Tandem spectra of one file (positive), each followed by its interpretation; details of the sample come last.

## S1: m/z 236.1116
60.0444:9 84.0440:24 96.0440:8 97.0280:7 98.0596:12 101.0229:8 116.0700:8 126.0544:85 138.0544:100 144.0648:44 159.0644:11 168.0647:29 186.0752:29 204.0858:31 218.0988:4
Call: [M+H]+ of C9H17NO6; probably Methyl 2-acetamido-2-deoxy-glucopyranoside, COC1OC(CO)C(O)C(O)C1NC(C)=O or a near isomer. Eluted at 42 s.
Peak assignments: 60.0444 C2H6NO+; 84.0440 C4H6NO+; 96.0440 C5H6NO+; 97.0280 C5H5O2+; 98.0596 C5H8NO+; 101.0229 C4H5O3+; 116.0700 C5H10NO2+; 126.0544 C6H8NO2+; 138.0544 C7H8NO2+ (loss of C2H10O4); 144.0648 C6H10NO3+ (loss of C3H8O3); 159.0644 C7H11O4+ (loss of C2H7NO2); 168.0647 C8H10NO3+ (loss of CH8O3); 186.0752 C8H12NO4+ (loss of CH6O2); 204.0858 C8H14NO5+ (loss of CH4O)

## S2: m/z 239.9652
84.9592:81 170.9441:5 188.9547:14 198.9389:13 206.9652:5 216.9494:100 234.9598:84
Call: Reads as inorganic or metal-containing ion. Eluted at 34 s.

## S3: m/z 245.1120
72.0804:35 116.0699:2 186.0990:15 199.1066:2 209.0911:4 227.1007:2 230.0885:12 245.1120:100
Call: [M+H]+ of C10H16N2O5, probably palythine, COC1C(=N)CC(O)(CO)CC1=NCC(=O)O. Class: Carboxylic acids and derivatives. Eluted at 40 s.
Candidates for C10H16N2O5 [M+H]+, with the chance of each: palythine, COC1C(=N)CC(O)(CO)CC1=NCC(=O)O 0.84; none of these 0.16
Peak assignments: 72.0804 C4H10N+; 116.0699 C5H10NO2+; 199.1066 C9H15N2O3+ (loss of CH2O2); 209.0911 C10H13N2O3+ (loss of 2 H2O); 227.1007 C10H15N2O4+ (loss of H2O); 230.0885 C9H14N2O5+•; 245.1120 C10H17N2O5+ (precursor)

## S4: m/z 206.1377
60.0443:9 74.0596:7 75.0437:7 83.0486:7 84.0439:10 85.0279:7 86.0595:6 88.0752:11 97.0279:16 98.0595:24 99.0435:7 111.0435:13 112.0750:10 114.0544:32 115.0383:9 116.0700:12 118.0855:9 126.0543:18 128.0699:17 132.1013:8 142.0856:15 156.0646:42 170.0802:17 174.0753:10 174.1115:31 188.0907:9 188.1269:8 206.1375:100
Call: Ion C9H20NO4+, likely [M+H]+ of C9H19NO4; structure open. Eluted at 46 s.
Peak assignments: 60.0443 C2H6NO+; 74.0596 C3H8NO+; 75.0437 C3H7O2+; 83.0486 C5H7O+; 84.0439 C4H6NO+; 85.0279 C4H5O2+; 86.0595 C4H8NO+; 88.0752 C4H10NO+; 97.0279 C5H5O2+; 98.0595 C5H8NO+; 99.0435 C5H7O2+; 111.0435 C6H7O2+ (loss of C3H13NO2); 112.0750 C6H10NO+ (loss of C3H10O3); 116.0700 C5H10NO2+ (loss of C4H10O2); 118.0855 C5H12NO2+ (loss of C4H8O2); 126.0543 C6H8NO2+ (loss of C3H12O2); 128.0699 C6H10NO2+ (loss of C3H10O2); 132.1013 C6H14NO2+ (loss of C3H6O2); 142.0856 C7H12NO2+ (loss of C2H8O2); 174.1115 C8H16NO3+ (loss of CH4O); 188.1269 C9H18NO3+ (loss of H2O); 206.1375 C9H20NO4+ (precursor)

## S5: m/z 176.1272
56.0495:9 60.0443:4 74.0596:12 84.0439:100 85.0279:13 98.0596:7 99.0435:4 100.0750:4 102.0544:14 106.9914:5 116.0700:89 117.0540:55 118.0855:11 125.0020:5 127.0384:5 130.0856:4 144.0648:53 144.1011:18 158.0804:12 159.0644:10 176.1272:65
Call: Ion C8H18NO3+, likely [M+H]+ of C8H17NO3; structure open. Eluted at 42 s.
Peak assignments: 56.0495 C3H6N+; 60.0443 C2H6NO+; 74.0596 C3H8NO+; 84.0439 C4H6NO+ (loss of C4H12O2); 85.0279 C4H5O2+ (loss of C4H13NO); 98.0596 C5H8NO+ (loss of C3H10O2); 99.0435 C5H7O2+ (loss of C3H11NO); 100.0750 C5H10NO+ (loss of C3H8O2); 102.0544 C4H8NO2+ (loss of C4H10O); 116.0700 C5H10NO2+ (loss of C3H8O); 117.0540 C5H9O3+ (loss of C3H9N); 118.0855 C5H12NO2+ (loss of C3H6O); 130.0856 C6H12NO2+ (loss of C2H6O); 144.1011 C7H14NO2+ (loss of CH4O); 176.1272 C8H18NO3+ (precursor)

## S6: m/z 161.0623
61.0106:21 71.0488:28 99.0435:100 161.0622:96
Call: Ion formula probably C7H13O2S+. Eluted at 41 s.
Candidates for C7H13O2S [M]+, with the chance of each: [(E)-4-methoxy-4-oxobut-2-enyl]-dimethylsulfanium, COC(=O)C=CC[S+](C)C 0.10; C=C(C[S+](C)C)C(=O)OC (in silico) 0.05; CC(=O)C(=O)CC[S+](C)C (in silico) 0.04; none of these 0.81
Peak assignments: 61.0106 C2H5S+; 71.0488 C4H7O+ (loss of C3H6OS); 99.0435 C5H7O2+ (loss of C2H6S); 161.0622 C7H13O2S+ (precursor)

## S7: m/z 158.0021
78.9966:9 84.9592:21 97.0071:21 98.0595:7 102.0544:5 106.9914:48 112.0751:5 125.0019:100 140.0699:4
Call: Probably not a sample metabolite as such: calcium adduct ion, CaC6H4N3+. Eluted at 45 s.

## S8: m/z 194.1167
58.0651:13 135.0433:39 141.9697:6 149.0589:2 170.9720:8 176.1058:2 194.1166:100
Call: Ion C11H16NO2+, likely [M]+ of C11H16NO2; structure open. Eluted at 30 s.
Candidates for C11H16NO2 [M]+, with the chance of each: (4-carboxyphenyl)methyl-trimethylazanium, C[N+](C)(C)Cc1ccc(C(=O)O)cc1 0.51; (3-carboxyphenyl)methyl-trimethylazanium, C[N+](C)(C)Cc1cccc(C(=O)O)c1 0.06; none of these 0.43
Peak assignments: 58.0651 C3H8N+; 135.0433 C8H7O2+ (loss of C3H9N); 149.0589 C9H9O2+ (loss of C2H7N); 176.1058 C11H14NO+ (loss of H2O); 194.1166 C11H16NO2+ (precursor)

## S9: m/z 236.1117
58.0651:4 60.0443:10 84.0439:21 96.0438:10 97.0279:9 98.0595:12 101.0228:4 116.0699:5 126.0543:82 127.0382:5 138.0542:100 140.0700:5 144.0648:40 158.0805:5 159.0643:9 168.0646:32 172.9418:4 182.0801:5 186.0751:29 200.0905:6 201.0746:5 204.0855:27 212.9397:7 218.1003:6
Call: [M+H]+ of C9H17NO6; probably Methyl 2-acetamido-2-deoxy-glucopyranoside, COC1OC(CO)C(O)C(O)C1NC(C)=O or a near isomer. Eluted at 48 s.
Peak assignments: 58.0651 C3H8N+; 60.0443 C2H6NO+; 84.0439 C4H6NO+; 96.0438 C5H6NO+; 97.0279 C5H5O2+; 98.0595 C5H8NO+; 101.0228 C4H5O3+; 116.0699 C5H10NO2+; 126.0543 C6H8NO2+; 127.0382 C6H7O3+; 138.0542 C7H8NO2+ (loss of C2H10O4); 140.0700 C7H10NO2+ (loss of C2H8O4); 144.0648 C6H10NO3+ (loss of C3H8O3); 158.0805 C7H12NO3+ (loss of C2H6O3); 159.0643 C7H11O4+ (loss of C2H7NO2); 168.0646 C8H10NO3+ (loss of CH8O3); 182.0801 C9H12NO3+ (loss of 3 H2O); 186.0751 C8H12NO4+ (loss of CH6O2); 200.0905 C9H14NO4+ (loss of 2 H2O); 201.0746 C9H13O5+ (loss of H2O + NH3); 204.0855 C8H14NO5+ (loss of CH4O); 218.1003 C9H16NO5+ (loss of H2O)

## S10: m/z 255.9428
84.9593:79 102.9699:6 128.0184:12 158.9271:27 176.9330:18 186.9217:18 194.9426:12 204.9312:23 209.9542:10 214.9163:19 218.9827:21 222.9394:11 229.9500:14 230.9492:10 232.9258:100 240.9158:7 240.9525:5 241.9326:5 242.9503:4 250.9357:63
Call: Reads as inorganic or metal-containing ion. Eluted at 35 s.

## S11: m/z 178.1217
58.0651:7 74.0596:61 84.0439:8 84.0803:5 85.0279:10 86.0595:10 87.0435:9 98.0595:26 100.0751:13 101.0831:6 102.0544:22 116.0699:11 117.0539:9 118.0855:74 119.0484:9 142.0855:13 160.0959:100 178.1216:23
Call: Ion C11H16NO+, likely [M+H]+ of C11H15NO; structure open. Eluted at 38 s.

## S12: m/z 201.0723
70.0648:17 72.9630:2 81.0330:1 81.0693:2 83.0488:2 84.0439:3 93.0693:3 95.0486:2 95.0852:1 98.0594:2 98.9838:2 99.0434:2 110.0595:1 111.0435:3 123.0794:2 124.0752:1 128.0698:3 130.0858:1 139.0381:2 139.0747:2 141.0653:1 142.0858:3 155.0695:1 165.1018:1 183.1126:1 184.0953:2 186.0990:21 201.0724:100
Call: By mass alone: 141.0653 C6H9N2O2+, 128.0698 C6H10NO2+, 124.0752 C7H10NO+, 110.0595 C6H8NO+, 98.0594 C5H8NO+, 84.0439 C4H6NO+. Eluted at 44 s.

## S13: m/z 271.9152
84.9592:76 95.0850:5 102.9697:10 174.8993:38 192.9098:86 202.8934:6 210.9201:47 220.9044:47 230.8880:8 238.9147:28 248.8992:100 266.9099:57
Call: Reads as inorganic or metal-containing ion. Eluted at 31 s.

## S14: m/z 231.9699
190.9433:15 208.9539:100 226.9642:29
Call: Reads as inorganic or metal-containing ion. Eluted at 32 s.

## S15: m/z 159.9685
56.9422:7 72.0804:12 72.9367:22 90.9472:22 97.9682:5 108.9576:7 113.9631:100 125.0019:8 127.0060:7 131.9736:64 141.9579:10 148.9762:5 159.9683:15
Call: Reads as inorganic or metal-containing ion. Eluted at 31 s.

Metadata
Source given for the study: environmental samples
Extract: PPL solid-phase extraction
Material: algae extract 5% in marine DOM
Method: laboratory 30
Dataset: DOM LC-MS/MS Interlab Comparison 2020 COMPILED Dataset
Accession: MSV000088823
